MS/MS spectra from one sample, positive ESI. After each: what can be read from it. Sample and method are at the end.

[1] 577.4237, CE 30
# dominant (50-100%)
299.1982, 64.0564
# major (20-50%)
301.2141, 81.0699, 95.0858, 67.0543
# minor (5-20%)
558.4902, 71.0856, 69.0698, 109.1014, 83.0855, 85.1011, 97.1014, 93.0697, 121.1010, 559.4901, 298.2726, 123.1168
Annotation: Low-mass fragments fit 123.1168 C9H15+, 121.1010 C9H13+, 109.1014 C8H13+, 97.1014 C7H13+, 95.0858 C7H11+, 93.0697 C7H9+, 85.1011 C6H13+, 83.0855 C6H11+, 81.0699 C6H9+, 71.0856 C5H11+, 69.0698 C5H9+, 67.0543 C5H7+. No confident formula. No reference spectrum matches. The spectrum may be mixed. Retention time: 355 s.

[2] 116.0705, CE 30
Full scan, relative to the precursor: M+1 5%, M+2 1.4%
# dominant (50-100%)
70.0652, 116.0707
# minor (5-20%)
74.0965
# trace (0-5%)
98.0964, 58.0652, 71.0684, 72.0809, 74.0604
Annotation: [M+H]+ of C5H9NO2, probably Proline, O=C(O)C1CCCN1. Retention time: 355 s.
Annotated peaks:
- m/z 116.0707 C5H10NO2+ precursor
- m/z 70.0652 C4H8N+ pyrrolinium (proline/pyrrolidine immonium)
Chance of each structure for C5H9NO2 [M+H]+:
- Proline, O=C(O)C1CCCN1 0.79
- 2-(prop-1-enylamino)acetic acid, CC=CNCC(=O)O 0.03
- not listed 0.18

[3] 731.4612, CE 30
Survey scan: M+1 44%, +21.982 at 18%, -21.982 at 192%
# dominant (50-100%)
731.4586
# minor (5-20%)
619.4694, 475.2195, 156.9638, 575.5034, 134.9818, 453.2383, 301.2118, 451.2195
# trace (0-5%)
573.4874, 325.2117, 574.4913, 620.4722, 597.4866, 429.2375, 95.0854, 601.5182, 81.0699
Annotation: Low-mass fragments fit 95.0854 C7H11+, 81.0699 C6H9+. No confident formula. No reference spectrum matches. Retention time: 355 s.

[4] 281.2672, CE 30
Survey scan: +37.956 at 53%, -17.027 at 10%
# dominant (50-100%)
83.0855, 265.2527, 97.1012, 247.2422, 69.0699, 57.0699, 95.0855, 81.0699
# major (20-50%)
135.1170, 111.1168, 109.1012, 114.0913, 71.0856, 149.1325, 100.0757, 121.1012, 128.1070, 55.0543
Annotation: A weak lead: FA 18:2 amide, C18H33NO, [M+H]+. The selected precursor is its M+1 isotope peak. Retention time: 356 s.

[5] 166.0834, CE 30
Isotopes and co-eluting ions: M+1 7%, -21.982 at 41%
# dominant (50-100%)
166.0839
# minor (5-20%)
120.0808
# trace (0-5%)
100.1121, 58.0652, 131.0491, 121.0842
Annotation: Tentative composition C7H13NNaO2+. Another ion of the same compound would help confirm this. Retention time: 355 s.

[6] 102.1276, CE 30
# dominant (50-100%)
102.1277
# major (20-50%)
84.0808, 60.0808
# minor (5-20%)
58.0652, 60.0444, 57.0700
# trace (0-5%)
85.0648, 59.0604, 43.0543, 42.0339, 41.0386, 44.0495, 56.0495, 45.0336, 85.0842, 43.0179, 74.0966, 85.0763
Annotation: The ion is C6H16N+. The spectrum may be mixed. Retention time: 356 s.

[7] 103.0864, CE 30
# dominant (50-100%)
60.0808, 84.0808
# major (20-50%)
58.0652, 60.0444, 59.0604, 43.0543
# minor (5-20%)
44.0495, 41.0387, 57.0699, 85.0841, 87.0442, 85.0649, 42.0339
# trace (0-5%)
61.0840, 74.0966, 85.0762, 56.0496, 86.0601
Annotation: Likely formula C4H10N2O ([M+H]+, ion C4H11N2O+). The spectrum may be mixed. Retention time: 354 s.
Annotated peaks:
- m/z 60.0808 C3H10N+ (loss of HNCO)
- m/z 60.0444 C2H6NO+ (loss of C2H5N)
- m/z 59.0604 C2H7N2+ (loss of C2H4O)
- m/z 58.0652 C3H8N+ (loss of CH3NO)
- m/z 44.0495 C2H6N+ (loss of C2H5NO)
- m/z 43.0543 C3H7+ (loss of CH4N2O)
- m/z 42.0339 C2H4N+ (loss of C2H7NO)
- m/z 41.0387 C3H5+ (loss of CH6N2O)

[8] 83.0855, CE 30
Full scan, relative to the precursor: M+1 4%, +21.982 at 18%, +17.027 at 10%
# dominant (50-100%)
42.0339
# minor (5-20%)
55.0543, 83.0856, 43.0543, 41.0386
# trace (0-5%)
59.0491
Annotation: The ion is C6H11+. May be an in-source fragment. Some main peaks are unassigned, so the spectrum may be mixed. Retention time: 356 s.

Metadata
Sample origin: Medicago sativa (alfalfa silage)
Acquired on: Thermo Orbitrap Exploris 120
Study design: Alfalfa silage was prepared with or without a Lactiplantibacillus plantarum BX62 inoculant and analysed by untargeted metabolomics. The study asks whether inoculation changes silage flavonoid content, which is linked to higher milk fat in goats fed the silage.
Method: positive mode
Material: alfalfa silage
Treatment: no inoculation (water spray control)
Sample: sample source: CK Silage; factor: No inoculation
Study: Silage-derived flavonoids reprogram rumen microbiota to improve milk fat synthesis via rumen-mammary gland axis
